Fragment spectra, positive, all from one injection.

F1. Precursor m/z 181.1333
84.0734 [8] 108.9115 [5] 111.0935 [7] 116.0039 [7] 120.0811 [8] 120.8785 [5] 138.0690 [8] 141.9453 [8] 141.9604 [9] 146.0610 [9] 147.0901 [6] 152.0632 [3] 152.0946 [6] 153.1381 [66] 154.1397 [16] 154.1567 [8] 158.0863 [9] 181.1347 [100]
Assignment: Precursor loses CO to 153.1381. Tentative formulas, best first: C10H17N2O+ (30% of fragment height). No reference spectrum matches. Retention 3.3 min.

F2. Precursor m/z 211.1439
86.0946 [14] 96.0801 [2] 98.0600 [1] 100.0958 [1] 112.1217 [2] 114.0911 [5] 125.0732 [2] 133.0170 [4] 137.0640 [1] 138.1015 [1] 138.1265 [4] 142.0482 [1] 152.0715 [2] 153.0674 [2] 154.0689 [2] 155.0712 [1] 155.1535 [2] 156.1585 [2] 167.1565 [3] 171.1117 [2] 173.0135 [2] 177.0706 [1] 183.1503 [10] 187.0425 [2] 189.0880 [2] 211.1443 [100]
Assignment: The ion is C11H19N2O2+. Retention 3.3 min.

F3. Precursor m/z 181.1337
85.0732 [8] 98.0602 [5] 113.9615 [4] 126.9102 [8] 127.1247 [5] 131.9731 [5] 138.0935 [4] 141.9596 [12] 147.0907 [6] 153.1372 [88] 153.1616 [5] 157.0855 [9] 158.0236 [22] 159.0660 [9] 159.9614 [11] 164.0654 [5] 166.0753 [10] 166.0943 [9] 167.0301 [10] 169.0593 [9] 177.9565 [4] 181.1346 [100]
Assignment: Likely formula C10H16N2O ([M+H]+, ion C10H17N2O+). Retention 3.3 min.

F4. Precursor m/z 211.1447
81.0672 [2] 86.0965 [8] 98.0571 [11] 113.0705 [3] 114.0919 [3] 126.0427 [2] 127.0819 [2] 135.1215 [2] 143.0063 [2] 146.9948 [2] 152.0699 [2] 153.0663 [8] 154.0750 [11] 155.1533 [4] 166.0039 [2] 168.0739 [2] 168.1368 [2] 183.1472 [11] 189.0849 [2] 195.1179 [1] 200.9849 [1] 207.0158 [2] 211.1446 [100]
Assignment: The ion is C11H19N2O2+. Retention 3.3 min.

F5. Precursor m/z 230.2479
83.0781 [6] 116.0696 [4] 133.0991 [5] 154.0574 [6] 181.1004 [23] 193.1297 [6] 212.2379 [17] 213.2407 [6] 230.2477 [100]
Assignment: Best ion formula, uncertain: C14H32NO+. Retention 3.4 min.

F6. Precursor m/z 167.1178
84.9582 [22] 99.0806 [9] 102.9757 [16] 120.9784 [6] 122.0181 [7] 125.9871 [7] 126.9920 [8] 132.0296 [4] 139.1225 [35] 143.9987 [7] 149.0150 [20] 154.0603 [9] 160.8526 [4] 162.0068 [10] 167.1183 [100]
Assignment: Best ion formula, uncertain: C9H15N2O+. Retention 3.4 min.

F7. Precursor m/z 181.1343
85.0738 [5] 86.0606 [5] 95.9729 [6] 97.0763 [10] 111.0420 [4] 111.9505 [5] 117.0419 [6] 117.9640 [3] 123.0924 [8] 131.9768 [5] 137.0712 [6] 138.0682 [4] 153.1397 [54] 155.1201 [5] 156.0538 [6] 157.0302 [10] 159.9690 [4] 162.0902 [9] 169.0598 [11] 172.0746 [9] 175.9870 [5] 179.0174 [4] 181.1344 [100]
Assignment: Best ion formula, uncertain: C10H17N2O+. A better scan would help confirm this. Retention 3.5 min.

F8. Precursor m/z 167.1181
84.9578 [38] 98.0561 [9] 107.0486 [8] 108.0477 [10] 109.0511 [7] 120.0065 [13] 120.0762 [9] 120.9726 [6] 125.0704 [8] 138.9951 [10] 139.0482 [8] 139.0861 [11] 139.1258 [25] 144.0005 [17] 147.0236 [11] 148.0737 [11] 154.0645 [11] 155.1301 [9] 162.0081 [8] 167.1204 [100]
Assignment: Precursor loses C2H4 to 139.0861, C3H6 to 125.0704. No formula scored well. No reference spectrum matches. Retention 3.5 min.

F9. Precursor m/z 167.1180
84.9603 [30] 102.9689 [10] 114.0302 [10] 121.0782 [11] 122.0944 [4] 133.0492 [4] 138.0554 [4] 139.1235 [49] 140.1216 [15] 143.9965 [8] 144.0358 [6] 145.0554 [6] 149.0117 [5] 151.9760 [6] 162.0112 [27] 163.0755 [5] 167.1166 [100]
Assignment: Best ion formula, uncertain: C9H15N2O+. Retention 3.5 min.

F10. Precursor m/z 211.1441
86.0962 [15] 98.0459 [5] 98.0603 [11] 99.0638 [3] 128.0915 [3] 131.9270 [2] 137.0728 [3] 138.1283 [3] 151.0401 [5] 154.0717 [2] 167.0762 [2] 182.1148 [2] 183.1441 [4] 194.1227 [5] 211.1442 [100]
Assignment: The ion is C11H19N2O2+. Retention 3.5 min.

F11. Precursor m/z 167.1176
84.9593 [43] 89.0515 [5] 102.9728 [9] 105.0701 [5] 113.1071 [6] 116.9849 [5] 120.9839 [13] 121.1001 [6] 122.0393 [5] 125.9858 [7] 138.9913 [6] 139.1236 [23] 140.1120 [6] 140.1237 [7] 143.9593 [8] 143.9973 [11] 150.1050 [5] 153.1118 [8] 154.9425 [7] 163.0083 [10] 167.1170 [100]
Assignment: No formula scored well. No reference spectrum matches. Retention 3.5 min.

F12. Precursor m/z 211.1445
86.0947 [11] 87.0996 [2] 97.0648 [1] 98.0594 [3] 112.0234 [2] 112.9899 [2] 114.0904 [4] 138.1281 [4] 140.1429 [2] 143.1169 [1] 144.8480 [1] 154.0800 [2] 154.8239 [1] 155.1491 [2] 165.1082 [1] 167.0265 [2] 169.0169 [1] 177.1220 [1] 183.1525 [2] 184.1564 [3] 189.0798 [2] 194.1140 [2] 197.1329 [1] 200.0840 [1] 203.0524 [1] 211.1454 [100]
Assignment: No formula scored well. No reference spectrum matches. Retention 3.5 min.

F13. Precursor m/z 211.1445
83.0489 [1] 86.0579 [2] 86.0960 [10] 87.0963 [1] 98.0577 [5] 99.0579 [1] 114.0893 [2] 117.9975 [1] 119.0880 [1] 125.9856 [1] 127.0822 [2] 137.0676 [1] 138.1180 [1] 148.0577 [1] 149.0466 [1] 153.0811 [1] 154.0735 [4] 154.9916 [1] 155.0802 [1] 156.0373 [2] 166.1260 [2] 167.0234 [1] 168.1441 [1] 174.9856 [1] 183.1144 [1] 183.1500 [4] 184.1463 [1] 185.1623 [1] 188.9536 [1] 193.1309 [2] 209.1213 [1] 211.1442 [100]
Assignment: The ion is C11H19N2O2+. Retention 3.7 min.

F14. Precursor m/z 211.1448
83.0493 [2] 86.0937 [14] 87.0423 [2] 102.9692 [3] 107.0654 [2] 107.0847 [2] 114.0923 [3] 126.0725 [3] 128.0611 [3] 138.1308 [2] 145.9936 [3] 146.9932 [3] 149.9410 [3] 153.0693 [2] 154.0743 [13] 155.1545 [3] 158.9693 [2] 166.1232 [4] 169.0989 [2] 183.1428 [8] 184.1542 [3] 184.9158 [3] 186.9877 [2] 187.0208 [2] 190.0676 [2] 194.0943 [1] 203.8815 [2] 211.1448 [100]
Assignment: Best ion formula, uncertain: C11H19N2O2+. Retention 3.7 min.

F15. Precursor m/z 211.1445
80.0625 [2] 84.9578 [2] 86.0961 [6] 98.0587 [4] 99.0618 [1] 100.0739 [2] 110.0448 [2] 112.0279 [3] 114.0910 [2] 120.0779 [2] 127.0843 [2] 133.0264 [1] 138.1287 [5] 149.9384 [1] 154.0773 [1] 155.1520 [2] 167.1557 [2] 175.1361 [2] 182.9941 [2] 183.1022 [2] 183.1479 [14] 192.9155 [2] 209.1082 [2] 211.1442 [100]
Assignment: [M+H]+ of C11H18N2O2; a weak lead is Cyclo(proline-leucine), CC(C)CC1NC(=O)C2CCCN2C1=O or something close to it. Retention 3.7 min.

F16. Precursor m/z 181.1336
84.0823 [6] 85.0776 [4] 97.0701 [4] 99.9709 [4] 112.0775 [4] 123.0450 [4] 123.9380 [3] 138.0507 [6] 141.9587 [4] 153.1386 [44] [C9H17N2+] 154.1368 [4] 155.1196 [5] 163.0682 [4] 169.0517 [4] 177.9811 [5] 181.1344 [100] [precursor]
Assignment: Likely formula C10H16N2O ([M+H]+, ion C10H17N2O+). Confidence 0.81. Retention 3.9 min.
Ranked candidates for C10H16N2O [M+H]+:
Smipine, O=CN1CCCCC1C1=NCCC1: 0.14
2-(3,4-dihydro-2H-pyrrol-4-yl)piperidine-1-carbaldehyde, O=CN1CCCCC1C1C=NCC1: 0.10
4-cyclopropyl-1,4-diazabicyclo[4.2.1]nonan-2-one, O=C1CN(C2CC2)CC2CCN1C2: 0.09
something else: 0.67

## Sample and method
Study organism: Homo sapiens
Acquired on: maXis
Preparation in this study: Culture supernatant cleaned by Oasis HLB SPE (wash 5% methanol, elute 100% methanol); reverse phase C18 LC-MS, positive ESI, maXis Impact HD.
Run details: extract: SPE, 100% methanol elution; strain: Parabacteroides goldsteinii CC87F; method: C18 reverse phase, positive ESI, maXis Impact HD; material: culture supernatant; setting: anaerobic; medium: reinforced clostridial medium
Title: HMP cultures full set
